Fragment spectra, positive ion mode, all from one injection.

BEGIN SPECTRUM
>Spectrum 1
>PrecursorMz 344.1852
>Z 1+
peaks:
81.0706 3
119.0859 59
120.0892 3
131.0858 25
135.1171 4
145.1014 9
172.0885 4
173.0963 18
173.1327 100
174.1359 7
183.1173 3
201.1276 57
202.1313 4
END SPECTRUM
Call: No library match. No formula scored well. Low-mass fragments fit 145.1014 C11H13+, 131.0858 C10H11+, 119.0859 C9H11+. Eluted at 2986 s.

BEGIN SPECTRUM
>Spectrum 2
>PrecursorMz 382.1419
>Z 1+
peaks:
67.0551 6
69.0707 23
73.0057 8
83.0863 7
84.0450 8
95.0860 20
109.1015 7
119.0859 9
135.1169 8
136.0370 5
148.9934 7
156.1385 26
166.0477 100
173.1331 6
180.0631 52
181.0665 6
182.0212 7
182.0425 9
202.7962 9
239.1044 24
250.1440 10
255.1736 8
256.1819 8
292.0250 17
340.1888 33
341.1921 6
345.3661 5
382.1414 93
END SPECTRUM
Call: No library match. No formula scored well. Low-mass fragments fit 119.0859 C9H11+, 109.1015 C8H13+, 95.0860 C7H11+, 84.0450 C4H6NO+, 83.0863 C6H11+, 69.0707 C5H9+, 67.0551 C5H7+. Eluted at 2986 s.

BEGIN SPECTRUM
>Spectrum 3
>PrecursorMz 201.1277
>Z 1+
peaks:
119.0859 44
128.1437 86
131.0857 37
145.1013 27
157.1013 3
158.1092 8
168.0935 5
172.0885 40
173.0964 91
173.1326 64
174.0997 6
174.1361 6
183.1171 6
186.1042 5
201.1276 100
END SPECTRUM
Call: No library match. No formula scored well. Low-mass fragments fit 145.1013 C11H13+, 131.0857 C10H11+, 128.1437 C8H18N+, 119.0859 C9H11+. Eluted at 2988 s.

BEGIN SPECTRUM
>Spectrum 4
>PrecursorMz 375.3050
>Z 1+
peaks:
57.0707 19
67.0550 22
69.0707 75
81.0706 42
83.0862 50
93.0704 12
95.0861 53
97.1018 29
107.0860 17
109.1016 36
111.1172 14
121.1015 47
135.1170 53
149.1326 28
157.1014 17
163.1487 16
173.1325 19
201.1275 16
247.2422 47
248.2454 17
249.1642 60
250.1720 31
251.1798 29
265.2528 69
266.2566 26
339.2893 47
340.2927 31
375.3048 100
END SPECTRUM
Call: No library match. No formula scored well. Low-mass fragments fit 163.1487 C12H19+, 157.1014 C12H13+, 149.1326 C11H17+, 121.1015 C9H13+, 111.1172 C8H15+, 109.1016 C8H13+, 107.0860 C8H11+, 97.1018 C7H13+, 95.0861 C7H11+, 93.0704 C7H9+, 83.0862 C6H11+, 81.0706 C6H9+, 69.0707 C5H9+, 67.0550 C5H7+, 57.0707 C4H9+. Eluted at 2990 s.

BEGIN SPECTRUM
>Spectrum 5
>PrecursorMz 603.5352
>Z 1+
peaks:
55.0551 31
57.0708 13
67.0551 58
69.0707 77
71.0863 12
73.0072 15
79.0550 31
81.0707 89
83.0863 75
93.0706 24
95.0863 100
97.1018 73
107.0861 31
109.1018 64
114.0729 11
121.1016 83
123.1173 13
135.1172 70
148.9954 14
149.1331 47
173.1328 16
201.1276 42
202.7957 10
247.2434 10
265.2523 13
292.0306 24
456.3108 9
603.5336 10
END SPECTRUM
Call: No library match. No formula scored well. Low-mass fragments fit 149.1331 C11H17+, 123.1173 C9H15+, 121.1016 C9H13+, 109.1018 C8H13+, 107.0861 C8H11+, 97.1018 C7H13+, 95.0863 C7H11+, 93.0706 C7H9+, 83.0863 C6H11+, 81.0707 C6H9+, 79.0550 C6H7+, 71.0863 C5H11+, 69.0707 C5H9+, 67.0551 C5H7+, 57.0708 C4H9+, 55.0551 C4H7+. Eluted at 2994 s.

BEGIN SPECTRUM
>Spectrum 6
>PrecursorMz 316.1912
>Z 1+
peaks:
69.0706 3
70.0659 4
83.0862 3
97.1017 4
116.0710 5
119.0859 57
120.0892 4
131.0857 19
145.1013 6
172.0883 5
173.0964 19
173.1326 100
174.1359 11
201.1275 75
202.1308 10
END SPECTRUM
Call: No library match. No formula scored well. Low-mass fragments fit 145.1013 C11H13+, 131.0857 C10H11+, 119.0859 C9H11+. Eluted at 2998 s.

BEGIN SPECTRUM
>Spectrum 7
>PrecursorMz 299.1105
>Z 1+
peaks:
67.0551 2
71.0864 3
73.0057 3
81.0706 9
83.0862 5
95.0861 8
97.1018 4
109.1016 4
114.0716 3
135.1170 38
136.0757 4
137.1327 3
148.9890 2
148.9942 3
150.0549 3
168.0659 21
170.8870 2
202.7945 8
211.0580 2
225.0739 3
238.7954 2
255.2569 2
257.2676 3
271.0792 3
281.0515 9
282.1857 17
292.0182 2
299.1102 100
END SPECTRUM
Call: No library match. No formula scored well. Low-mass fragments fit 109.1016 C8H13+, 97.1018 C7H13+, 95.0861 C7H11+, 83.0862 C6H11+, 81.0706 C6H9+, 71.0864 C5H11+, 67.0551 C5H7+. Eluted at 3002 s.

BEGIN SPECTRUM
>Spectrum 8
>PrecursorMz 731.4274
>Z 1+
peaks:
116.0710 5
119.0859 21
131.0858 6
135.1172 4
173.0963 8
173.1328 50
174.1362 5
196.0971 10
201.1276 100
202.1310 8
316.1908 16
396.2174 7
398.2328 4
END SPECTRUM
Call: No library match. No formula scored well. Low-mass fragments fit 131.0858 C10H11+, 119.0859 C9H11+, 116.0710 C5H10NO2+. Eluted at 3003 s.

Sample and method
Species: Aspergillus aculeatus
Acquired on: Q Exactive
Title: FAC-MS A terreus
Repository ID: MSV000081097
